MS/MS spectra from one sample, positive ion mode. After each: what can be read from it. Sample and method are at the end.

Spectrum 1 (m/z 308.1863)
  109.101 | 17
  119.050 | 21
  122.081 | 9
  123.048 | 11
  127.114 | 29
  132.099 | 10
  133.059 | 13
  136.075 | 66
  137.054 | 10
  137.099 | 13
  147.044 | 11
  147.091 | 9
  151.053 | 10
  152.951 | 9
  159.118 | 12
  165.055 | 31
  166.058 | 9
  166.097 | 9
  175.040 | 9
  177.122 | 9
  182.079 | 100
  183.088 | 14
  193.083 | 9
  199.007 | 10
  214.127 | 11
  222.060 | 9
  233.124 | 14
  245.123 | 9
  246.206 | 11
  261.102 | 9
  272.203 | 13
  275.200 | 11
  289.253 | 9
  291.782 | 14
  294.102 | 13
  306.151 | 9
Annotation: Ion formula C17H26NO4+; adduct and structure open. Much of the strong signal is not assigned to this ion. Elutes at 194 s.

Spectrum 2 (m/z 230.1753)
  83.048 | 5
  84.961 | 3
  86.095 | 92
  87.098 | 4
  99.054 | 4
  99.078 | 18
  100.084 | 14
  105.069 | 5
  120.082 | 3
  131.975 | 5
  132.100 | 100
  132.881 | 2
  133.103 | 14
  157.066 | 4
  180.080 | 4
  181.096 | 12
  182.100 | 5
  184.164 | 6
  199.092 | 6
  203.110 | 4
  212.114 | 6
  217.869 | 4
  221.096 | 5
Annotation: C12H24NO3+; most likely C12H23NO3 as [M+H]+. No structure assigned. Class: Carboxylic acids and derivatives. A better scan would help confirm this. Confidence 0.92. Elutes at 192 s.
Annotated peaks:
83.048 = C5H7O+ (loss of C7H17NO2)
86.095 = C5H12N+ (loss of C7H12O3)
105.069 = C8H9+ (loss of C4H15NO3)
132.100 = C6H14NO2+ (loss of C6H10O)

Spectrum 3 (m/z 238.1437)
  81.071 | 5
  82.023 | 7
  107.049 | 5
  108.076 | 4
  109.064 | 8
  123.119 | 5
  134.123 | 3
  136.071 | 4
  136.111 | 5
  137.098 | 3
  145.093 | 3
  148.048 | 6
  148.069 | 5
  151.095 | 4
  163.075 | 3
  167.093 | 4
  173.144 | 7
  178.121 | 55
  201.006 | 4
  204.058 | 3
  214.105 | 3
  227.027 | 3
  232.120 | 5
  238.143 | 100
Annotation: Ion formula probably C13H20NO3+. Confidence 0.83. Elutes at 204 s.
Annotated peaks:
107.049 = C7H7O+ (loss of C6H13NO2)
109.064 = C7H9O+ (loss of C6H11NO2)
136.111 = C9H14N+ (loss of C4H6O3)
163.075 = C10H11O2+ (loss of C3H9NO)
178.121 = C11H16NO+ (loss of C2H4O2)
238.143 = precursor

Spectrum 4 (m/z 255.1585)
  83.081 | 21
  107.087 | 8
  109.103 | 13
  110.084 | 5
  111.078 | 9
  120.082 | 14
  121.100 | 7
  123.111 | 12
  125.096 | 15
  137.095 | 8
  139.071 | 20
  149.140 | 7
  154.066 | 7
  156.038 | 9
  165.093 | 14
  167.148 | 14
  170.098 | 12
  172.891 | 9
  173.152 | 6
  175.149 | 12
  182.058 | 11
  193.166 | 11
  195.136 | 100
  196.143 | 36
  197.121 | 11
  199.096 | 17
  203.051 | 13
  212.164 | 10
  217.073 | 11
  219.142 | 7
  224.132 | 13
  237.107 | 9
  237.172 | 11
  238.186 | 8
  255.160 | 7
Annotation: Neutral losses: C4H8 to 199.096, C2H4O2 to 195.136. By mass alone: 121.100 C9H13+. Elutes at 204 s.

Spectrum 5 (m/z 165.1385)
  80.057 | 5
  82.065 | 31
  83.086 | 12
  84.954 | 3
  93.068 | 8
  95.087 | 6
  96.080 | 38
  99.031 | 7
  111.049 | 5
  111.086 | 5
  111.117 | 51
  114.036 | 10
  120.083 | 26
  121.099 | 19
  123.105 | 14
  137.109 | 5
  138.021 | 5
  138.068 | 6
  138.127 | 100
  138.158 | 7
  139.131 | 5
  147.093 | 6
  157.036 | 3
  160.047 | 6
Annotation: C10H17N2+; most likely C10H16N2 as [M+H]+. No structure assigned. A better scan would help confirm this. Confidence 0.84. Elutes at 196 s.
Annotated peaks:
82.065 = C5H8N+ (loss of C5H9N)
96.080 = C6H10N+ (loss of C4H7N)
111.117 = C8H15+ (loss of C2H2N2)
138.127 = C9H16N+ (loss of HCN)

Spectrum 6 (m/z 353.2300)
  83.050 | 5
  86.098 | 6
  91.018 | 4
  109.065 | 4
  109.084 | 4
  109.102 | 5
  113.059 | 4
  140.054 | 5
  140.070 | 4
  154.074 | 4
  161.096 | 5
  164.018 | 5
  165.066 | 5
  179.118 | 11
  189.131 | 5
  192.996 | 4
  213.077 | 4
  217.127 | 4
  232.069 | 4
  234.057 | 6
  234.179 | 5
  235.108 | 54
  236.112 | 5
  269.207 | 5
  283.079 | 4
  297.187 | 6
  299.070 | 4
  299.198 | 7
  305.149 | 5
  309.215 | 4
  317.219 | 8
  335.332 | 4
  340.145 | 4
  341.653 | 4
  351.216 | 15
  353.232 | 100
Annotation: Neutral losses: 3 H2O to 299.198. By mass alone: 140.070 C7H10NO2+, 113.059 C6H9O2+, 109.065 C7H9O+. Elutes at 192 s.

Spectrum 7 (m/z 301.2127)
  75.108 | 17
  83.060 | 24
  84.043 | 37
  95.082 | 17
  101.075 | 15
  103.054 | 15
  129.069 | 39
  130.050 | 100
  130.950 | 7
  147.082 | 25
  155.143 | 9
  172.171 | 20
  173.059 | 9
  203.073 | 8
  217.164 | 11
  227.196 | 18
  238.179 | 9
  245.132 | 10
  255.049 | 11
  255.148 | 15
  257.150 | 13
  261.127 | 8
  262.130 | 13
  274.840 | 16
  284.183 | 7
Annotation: [M+H]+ of C15H28N2O4; probably Gln-C10:0, CCCCCCCCCC(=O)NC(CCC(N)=O)C(=O)O or a near isomer. Elutes at 195 s.

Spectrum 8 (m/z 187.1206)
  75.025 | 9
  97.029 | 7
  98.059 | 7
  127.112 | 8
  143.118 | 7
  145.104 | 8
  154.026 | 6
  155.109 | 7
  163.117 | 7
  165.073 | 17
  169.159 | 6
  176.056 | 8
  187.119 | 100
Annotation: Ion formula probably C10H16N2Na+. This ion alone may not settle the call. Elutes at 197 s.

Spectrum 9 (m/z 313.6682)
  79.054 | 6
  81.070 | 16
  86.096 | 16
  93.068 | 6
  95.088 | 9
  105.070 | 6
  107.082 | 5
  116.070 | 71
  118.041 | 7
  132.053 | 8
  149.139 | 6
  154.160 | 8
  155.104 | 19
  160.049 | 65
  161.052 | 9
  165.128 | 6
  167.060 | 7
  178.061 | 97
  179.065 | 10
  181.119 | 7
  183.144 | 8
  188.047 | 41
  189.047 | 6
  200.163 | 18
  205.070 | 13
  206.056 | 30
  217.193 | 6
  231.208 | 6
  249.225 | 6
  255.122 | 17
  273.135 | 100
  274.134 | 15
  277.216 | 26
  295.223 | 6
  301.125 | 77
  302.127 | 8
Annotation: By mass alone: 86.096 C5H12N+, 81.070 C6H9+, 79.054 C6H7+. Commonly read as 86.096 (leucine or isoleucine immonium), though other structures fit. Elutes at 189 s.

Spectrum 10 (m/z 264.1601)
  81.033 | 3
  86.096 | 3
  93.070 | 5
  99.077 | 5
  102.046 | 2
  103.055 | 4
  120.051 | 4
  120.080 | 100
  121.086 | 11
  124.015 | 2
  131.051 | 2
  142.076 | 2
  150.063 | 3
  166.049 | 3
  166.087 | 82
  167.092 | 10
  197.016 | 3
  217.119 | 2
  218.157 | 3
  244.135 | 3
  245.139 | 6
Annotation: Ion formula C15H22NO3+; adduct and structure open. A better scan would help confirm this. Elutes at 195 s.

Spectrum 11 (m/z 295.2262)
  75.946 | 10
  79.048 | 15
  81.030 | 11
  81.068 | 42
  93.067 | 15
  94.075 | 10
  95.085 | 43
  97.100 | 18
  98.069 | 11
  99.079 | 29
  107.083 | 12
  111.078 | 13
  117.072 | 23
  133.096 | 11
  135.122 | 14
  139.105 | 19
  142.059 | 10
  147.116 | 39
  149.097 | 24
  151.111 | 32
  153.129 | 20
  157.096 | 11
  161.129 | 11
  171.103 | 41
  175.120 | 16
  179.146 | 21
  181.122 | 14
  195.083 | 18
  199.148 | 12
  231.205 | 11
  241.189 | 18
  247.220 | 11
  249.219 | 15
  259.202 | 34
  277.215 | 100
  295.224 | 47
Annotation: Ion formula C18H31O3+; adduct and structure open. Elutes at 190 s.

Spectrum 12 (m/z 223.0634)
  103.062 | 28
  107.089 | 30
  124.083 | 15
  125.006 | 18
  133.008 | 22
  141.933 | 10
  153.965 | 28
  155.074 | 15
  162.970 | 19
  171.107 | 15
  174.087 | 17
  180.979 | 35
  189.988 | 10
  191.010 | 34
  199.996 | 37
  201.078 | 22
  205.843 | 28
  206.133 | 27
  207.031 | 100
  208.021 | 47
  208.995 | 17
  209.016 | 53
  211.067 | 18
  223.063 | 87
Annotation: Reads as siloxane background ion. A better scan would help confirm this. Confidence 0.93. Elutes at 201 s.

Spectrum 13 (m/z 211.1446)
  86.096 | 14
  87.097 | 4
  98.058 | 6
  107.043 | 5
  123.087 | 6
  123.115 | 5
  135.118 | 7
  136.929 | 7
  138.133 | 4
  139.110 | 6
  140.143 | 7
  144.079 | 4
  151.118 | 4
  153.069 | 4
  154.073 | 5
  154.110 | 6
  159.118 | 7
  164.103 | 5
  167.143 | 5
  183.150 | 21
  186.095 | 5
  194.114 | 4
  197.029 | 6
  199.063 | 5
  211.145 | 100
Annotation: Ion formula C11H19N2O2+; adduct and structure open. A better scan would help confirm this. Elutes at 191 s.

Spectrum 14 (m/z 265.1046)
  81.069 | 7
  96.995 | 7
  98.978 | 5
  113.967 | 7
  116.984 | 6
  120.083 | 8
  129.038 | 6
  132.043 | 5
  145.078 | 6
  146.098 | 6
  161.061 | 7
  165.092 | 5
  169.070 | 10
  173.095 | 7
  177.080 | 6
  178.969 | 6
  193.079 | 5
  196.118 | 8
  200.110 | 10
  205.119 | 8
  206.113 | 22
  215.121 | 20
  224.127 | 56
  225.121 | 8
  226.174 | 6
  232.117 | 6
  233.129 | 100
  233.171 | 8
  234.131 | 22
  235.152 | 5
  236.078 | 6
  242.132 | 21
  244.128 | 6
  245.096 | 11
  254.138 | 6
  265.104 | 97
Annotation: Ion formula probably C12H18NaO5+. This spectrum alone may not be enough to confirm it. Much of the strong signal is not assigned to this ion. Elutes at 204 s.

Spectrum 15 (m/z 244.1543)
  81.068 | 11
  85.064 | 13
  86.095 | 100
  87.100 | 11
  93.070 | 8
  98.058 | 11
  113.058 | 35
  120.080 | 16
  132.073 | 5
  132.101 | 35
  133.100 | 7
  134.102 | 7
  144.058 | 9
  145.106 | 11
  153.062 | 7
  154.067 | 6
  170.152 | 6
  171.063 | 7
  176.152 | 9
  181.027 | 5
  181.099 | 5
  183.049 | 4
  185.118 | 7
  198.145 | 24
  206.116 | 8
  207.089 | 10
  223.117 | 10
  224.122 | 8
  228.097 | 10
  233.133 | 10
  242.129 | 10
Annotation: Ion formula C12H22NO4+; adduct and structure open. Elutes at 204 s.

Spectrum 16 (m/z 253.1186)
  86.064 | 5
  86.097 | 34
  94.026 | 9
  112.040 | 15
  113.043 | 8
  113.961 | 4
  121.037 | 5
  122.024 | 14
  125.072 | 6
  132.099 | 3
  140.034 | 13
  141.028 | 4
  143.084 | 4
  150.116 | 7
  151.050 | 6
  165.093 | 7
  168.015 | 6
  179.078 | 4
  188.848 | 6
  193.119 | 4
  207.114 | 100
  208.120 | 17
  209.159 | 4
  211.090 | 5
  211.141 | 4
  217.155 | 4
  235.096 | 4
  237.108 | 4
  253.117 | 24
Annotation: Ion formula C12H17N2O4+; adduct and structure open. A better scan would help confirm this. Elutes at 198 s.

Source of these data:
Source given for the study: Homo sapiens
Acquired on: maXis
Method: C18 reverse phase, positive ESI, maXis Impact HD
Setting: anaerobic
Material: culture supernatant
Extract: SPE, 100% methanol elution
Medium: brain heart infusion broth
Strain: Lactobacillus jensenii 208-1
Title: HMP cultures full set
